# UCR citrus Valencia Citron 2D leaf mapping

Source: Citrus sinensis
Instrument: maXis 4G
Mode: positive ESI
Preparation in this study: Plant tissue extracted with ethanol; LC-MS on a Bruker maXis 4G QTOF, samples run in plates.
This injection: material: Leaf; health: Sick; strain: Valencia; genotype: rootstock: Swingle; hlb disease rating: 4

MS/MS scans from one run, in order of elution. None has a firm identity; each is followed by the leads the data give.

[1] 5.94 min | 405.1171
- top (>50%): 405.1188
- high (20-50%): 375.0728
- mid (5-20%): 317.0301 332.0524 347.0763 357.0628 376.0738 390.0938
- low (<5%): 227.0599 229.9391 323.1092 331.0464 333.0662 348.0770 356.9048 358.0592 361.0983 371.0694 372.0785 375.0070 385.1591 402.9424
Ion C20H21O9+, likely [M+H]+ of C20H20O9; structure open. Confidence 0.87.
Assigned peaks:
317.0301 C15H9O8+ loss of C5H12O
323.1092 C16H19O7+ loss of C4H2O2
331.0464 C16H11O8+ loss of C4H10O
347.0763 C17H15O8+ loss of C3H6O
357.0628 C18H13O8+ loss of C2H8O
375.0728 C18H15O9+ loss of C2H6
405.1188 C20H21O9+ (precursor)

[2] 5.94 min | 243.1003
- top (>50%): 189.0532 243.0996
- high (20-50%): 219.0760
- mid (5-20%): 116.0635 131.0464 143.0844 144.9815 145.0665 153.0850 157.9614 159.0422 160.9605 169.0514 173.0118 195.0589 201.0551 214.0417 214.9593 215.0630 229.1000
Ion formula C15H15O3+; adduct and structure open. This scan alone may not settle the call.

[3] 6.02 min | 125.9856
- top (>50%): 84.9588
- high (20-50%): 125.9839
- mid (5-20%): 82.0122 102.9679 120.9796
Likely calcium adduct ion: CaC3H4NO2+. Confidence 0.89.

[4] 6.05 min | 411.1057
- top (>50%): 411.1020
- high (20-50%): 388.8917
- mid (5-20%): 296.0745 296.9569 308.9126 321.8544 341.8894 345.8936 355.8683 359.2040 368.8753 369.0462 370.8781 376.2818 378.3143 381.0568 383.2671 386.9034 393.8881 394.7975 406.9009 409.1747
Best ion formula, uncertain: C20H20NaO8+. This scan alone may not settle the call. Some main peaks are unassigned, so the spectrum may be mixed.

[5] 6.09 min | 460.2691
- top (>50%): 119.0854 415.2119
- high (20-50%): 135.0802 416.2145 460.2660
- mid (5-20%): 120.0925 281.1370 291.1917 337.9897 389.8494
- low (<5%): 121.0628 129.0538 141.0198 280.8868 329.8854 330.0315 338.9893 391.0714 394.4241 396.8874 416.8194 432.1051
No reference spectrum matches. No formula scored well. Precursor loses C2H7N to 415.2119. Low-mass fragments fit 119.0854 C9H11+.

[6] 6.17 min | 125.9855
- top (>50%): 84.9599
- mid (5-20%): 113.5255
Likely calcium adduct ion: CaC3H4NO2+. This scan alone may not settle the call. Confidence 0.87.

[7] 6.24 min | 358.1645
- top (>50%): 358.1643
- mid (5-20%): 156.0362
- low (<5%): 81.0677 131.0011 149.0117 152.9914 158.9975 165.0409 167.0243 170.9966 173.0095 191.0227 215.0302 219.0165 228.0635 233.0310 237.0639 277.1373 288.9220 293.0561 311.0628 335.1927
Best ion formula, uncertain: C20H24NO5+. This scan alone may not settle the call.

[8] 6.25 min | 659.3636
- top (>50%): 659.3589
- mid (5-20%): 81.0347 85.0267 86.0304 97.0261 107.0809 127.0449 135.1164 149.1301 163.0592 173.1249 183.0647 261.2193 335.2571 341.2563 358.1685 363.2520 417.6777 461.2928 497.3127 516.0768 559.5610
Best ion formula, uncertain: C33H55O13+. This scan alone may not settle the call.

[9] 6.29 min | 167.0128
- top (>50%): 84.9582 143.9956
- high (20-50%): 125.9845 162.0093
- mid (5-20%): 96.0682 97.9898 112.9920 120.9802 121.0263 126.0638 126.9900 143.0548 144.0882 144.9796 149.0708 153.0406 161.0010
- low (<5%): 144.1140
Likely manganese adduct ion: MnC6H10NO+. Confidence 0.63.

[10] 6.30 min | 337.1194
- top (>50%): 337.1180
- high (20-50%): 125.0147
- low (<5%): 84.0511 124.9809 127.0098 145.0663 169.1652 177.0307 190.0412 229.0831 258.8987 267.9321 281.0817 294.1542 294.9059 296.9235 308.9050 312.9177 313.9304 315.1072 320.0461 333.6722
Likely Fenbuconazole, N#CC(CCc1ccc(Cl)cc1)(Cn1cncn1)c1ccccc1 (C19H17ClN4, [M+H]+). This scan alone may not settle the call. Confidence 0.74.
Chance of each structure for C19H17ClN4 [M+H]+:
0.74 Fenbuconazole, N#CC(CCc1ccc(Cl)cc1)(Cn1cncn1)c1ccccc1
0.26 something else
Assigned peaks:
125.0147 C7H6Cl+ chlorobenzyl
281.0817 C17H14ClN2+ loss of C2H4N2
337.1180 C19H18ClN4+ (precursor)

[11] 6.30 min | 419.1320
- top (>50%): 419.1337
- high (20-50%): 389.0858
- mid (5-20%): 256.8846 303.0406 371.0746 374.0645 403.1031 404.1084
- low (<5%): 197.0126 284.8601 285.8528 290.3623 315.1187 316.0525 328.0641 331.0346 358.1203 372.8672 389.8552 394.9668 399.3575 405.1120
Ion C21H23O9+, likely [M+H]+ of C21H22O9; structure open.

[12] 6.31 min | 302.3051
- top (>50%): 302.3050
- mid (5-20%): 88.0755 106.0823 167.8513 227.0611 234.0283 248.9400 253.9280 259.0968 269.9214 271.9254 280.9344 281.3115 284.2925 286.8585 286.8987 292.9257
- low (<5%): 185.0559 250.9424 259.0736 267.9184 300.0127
Best ion formula, uncertain: C18H40NO2+.

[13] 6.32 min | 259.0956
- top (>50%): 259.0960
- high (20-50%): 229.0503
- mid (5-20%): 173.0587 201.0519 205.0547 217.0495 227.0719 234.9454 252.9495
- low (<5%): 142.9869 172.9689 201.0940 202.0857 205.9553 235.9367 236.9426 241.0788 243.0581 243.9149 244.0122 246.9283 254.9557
Ion C15H15O4+, likely [M+H]+ of C15H14O4; structure open.

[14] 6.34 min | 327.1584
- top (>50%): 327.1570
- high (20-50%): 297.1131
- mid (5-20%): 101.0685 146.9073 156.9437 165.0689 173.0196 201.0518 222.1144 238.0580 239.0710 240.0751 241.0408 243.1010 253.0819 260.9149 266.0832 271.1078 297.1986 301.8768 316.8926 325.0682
Best ion formula, uncertain: C20H23O4+.

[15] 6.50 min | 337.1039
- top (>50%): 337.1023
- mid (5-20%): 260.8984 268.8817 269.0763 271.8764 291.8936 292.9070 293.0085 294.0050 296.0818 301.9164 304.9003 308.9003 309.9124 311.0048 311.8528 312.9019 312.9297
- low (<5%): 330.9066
Best ion formula, uncertain: C18H18NaO5+. This ion alone may not settle the call.
